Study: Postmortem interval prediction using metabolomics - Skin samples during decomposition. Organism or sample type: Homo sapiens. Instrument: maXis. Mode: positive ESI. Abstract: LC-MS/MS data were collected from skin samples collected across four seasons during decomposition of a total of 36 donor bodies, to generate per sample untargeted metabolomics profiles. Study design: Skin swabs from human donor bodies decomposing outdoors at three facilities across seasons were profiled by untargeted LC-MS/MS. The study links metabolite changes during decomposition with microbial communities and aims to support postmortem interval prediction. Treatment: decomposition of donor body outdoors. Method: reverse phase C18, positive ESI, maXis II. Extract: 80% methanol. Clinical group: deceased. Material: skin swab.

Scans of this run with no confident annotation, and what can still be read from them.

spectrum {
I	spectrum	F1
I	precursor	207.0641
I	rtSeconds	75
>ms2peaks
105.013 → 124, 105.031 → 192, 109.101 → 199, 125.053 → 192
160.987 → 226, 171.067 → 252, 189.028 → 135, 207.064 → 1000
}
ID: Best ion formula, uncertain: C9H12NaO4+. A better scan would help confirm this.

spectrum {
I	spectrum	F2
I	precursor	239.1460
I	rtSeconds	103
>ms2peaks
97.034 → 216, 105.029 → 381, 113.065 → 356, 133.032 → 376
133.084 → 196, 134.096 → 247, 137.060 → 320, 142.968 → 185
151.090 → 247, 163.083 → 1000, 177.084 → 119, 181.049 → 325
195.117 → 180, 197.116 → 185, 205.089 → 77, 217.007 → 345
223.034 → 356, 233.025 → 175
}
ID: Best ion formula, uncertain: C10H23O6+. A better scan would help confirm this.

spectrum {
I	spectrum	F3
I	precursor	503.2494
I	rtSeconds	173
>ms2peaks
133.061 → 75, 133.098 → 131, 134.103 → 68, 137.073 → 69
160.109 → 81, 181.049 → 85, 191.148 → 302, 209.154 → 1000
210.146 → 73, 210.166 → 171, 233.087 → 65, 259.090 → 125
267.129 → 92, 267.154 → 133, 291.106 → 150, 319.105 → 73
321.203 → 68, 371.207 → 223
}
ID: C24H39O11+; most likely C24H38O11 as [M+H]+. No structure assigned. Likely class: Fatty Acyls. Confidence 0.83.
Assigned peaks: 181.049: C9H9O4+ | 209.154: C13H21O2+ | 291.106: C12H19O8+ | 319.105: C13H19O9+ | 321.203: C19H29O4+ | 371.207: C19H31O7+

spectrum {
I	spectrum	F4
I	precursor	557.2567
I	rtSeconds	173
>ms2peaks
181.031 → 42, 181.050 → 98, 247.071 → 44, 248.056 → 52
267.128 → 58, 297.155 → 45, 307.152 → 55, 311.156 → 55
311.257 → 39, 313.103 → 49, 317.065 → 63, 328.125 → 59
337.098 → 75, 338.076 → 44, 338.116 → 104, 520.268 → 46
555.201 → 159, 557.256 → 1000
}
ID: Best ion formula, uncertain: C25H42NaO12+. This ion alone may not settle the call.

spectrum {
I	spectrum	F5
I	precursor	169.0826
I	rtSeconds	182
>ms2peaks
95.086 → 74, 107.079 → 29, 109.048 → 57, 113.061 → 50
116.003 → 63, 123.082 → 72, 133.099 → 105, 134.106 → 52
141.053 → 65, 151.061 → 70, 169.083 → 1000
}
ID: Best ion formula, uncertain: C7H14NaO3+. A better scan would help confirm this.

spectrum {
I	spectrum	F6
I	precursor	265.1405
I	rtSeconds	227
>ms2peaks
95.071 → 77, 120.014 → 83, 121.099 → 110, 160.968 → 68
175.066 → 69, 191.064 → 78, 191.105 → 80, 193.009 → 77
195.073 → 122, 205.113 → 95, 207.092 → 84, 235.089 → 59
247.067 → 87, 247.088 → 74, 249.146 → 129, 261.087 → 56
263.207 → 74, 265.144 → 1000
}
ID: Best ion formula, uncertain: C15H21O4+. A better scan would help confirm this.

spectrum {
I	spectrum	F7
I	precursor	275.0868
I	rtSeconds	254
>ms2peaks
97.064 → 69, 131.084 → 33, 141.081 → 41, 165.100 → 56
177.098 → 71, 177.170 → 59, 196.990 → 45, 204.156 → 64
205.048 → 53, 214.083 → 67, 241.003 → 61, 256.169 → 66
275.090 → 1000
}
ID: Ion formula C13H16NaO5+; adduct and structure open. This ion alone may not settle the call.

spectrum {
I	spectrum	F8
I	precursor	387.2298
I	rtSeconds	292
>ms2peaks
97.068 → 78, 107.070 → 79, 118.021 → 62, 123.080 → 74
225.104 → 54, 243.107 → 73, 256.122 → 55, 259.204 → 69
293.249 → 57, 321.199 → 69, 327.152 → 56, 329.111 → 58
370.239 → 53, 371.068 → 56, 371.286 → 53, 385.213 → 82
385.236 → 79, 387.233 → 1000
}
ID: Best ion formula, uncertain: C18H36NaO7+. This ion alone may not settle the call.

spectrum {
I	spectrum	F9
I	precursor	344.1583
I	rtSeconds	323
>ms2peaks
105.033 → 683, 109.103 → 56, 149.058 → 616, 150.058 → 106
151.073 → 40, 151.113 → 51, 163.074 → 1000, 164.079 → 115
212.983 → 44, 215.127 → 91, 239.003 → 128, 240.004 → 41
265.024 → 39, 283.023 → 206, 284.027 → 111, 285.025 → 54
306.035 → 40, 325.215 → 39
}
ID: Formula candidates: C18H22N3O4+ (53% of fragment height). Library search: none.

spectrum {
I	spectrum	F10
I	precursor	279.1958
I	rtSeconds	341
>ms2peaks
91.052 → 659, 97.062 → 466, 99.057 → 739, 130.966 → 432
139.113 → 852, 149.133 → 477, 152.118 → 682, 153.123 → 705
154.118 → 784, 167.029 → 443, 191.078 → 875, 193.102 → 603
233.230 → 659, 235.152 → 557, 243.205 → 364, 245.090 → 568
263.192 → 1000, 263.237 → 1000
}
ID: Small ions: 149.133 C11H17+. No confident formula. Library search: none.

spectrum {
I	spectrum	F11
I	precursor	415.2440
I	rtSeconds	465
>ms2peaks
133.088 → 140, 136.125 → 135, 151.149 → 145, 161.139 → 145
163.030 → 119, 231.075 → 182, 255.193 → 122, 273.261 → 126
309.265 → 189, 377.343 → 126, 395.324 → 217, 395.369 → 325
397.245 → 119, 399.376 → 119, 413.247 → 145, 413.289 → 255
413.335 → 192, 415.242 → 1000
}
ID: Small ions: 161.139 C6H17N4O+, 151.149 C11H19+. No confident formula. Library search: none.

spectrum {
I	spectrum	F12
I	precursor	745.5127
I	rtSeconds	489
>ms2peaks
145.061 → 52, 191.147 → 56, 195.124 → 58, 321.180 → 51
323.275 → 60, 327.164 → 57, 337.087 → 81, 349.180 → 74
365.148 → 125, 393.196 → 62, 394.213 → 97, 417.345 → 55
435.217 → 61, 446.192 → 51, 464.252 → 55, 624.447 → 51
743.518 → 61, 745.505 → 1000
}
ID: Best ion formula, uncertain: C38H74NaO12+. This ion alone may not settle the call.

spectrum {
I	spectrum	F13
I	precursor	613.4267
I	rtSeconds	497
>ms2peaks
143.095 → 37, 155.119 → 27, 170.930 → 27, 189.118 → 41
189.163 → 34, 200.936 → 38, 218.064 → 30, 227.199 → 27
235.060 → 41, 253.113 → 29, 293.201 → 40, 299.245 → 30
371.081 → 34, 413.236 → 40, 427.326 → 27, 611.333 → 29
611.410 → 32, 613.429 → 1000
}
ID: Best ion formula, uncertain: C32H62NaO9+. This ion alone may not settle the call.

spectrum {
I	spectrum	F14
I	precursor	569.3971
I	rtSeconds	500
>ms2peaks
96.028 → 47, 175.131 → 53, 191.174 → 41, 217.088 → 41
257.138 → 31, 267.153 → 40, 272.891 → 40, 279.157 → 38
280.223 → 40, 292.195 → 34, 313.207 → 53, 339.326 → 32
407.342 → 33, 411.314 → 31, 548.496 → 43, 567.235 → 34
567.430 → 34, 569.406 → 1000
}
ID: Best ion formula, uncertain: C30H58NaO8+. This ion alone may not settle the call.

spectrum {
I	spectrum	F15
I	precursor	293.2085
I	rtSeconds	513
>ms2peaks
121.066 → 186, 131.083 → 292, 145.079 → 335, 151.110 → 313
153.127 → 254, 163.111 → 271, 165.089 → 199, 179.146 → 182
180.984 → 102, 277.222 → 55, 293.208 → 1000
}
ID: Best ion formula, uncertain: C18H29O3+. A better scan would help confirm this.

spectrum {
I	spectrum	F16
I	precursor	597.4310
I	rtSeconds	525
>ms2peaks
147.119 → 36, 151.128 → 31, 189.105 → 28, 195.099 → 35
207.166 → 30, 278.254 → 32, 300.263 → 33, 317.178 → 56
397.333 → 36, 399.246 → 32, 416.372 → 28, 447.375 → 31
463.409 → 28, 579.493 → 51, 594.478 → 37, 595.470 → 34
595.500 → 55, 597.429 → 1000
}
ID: Best ion formula, uncertain: C32H62NaO8+. This ion alone may not settle the call.

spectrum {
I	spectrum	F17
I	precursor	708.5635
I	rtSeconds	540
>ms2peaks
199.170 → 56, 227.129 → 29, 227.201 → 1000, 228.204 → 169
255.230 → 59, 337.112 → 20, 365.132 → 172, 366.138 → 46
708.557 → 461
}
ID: C38H78NO10+; most likely C38H74O10 as [M+NH4]+. No structure assigned. Likely class: Glycerolipids. Confidence 0.75.
Assigned peaks: 199.170: C12H23O2+ | 227.201: C14H27O2+ | 255.230: C16H31O2+ | 708.557: C38H78NO10+ precursor
Candidates for C38H74O10 [M+NH4]+, with the chance of each: CCCCCCCCCCCC(=O)OCCOCCOCCOCCOCCOCCOCCOC(=O)CCCCCCCCCCC (0.49) | none of these (0.51)

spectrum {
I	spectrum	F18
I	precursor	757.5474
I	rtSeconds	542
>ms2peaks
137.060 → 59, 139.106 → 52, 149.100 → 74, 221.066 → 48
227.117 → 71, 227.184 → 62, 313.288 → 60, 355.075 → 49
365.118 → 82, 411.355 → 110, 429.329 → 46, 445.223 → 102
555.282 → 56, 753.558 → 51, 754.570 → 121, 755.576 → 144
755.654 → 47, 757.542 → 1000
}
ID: Best ion formula, uncertain: C40H78NaO11+. This ion alone may not settle the call.

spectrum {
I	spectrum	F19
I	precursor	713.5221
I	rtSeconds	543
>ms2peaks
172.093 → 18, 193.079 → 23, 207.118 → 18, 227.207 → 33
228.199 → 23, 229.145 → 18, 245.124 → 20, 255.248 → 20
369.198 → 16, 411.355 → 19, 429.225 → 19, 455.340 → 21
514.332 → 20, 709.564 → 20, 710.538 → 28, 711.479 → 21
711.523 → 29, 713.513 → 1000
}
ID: Best ion formula, uncertain: C38H74NaO10+. This ion alone may not settle the call.

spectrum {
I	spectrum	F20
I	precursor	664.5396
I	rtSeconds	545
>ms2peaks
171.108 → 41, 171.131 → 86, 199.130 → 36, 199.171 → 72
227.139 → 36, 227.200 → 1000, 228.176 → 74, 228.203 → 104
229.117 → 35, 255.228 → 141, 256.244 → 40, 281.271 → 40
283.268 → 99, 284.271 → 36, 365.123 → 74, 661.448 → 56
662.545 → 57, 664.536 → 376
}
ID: [M+NH4]+ of C36H70O9; a weak lead is CCCCCCCCCCCCCCCC(=O)OCCOCCOCCOCCOCCOCCOC(=O)CCCCCCC or something close to it. A better scan would help confirm this. Confidence 0.51.
Assigned peaks: 199.171: C12H23O2+ | 227.200: C14H27O2+ | 228.176: C16H22N+ | 664.536: C36H74NO9+ precursor
Candidates for C36H70O9 [M+NH4]+, with the chance of each: CCCCCCCCCCCCCCCC(=O)OCCOCCOCCOCCOCCOCCOC(=O)CCCCCCC (0.24) | CCCCCCCCCCCC(=O)OCCOCCOCCOCCOCCOCCOC(=O)CCCCCCCCCCC (0.23) | CCCCCCCCCCCCCC(=O)OCCOCCOCCOCCOCCOCCOC(=O)CCCCCCCCC (in silico) (0.04) | none of these (0.49)

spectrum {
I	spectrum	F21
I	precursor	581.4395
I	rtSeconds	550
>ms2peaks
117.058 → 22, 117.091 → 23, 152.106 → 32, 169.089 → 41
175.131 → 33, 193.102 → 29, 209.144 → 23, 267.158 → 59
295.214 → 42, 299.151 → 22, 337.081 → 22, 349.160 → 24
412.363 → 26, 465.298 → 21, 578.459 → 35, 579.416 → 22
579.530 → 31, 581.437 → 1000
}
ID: Best ion formula, uncertain: C32H62NaO7+. This ion alone may not settle the call.

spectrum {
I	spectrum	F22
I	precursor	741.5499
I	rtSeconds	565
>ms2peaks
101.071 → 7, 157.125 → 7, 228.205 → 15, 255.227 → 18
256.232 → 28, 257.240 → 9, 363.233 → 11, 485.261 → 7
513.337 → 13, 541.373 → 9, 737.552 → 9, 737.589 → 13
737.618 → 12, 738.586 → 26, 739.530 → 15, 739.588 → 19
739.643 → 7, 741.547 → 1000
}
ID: Best ion formula, uncertain: C40H78NaO10+. This ion alone may not settle the call.

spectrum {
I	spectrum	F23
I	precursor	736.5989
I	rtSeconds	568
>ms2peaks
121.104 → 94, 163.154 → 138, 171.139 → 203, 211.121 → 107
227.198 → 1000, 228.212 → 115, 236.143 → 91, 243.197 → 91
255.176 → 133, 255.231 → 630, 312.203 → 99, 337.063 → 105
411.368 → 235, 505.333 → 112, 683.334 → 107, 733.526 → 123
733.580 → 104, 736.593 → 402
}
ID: Best ion formula, uncertain: C40H82NO10+. A better scan would help confirm this.
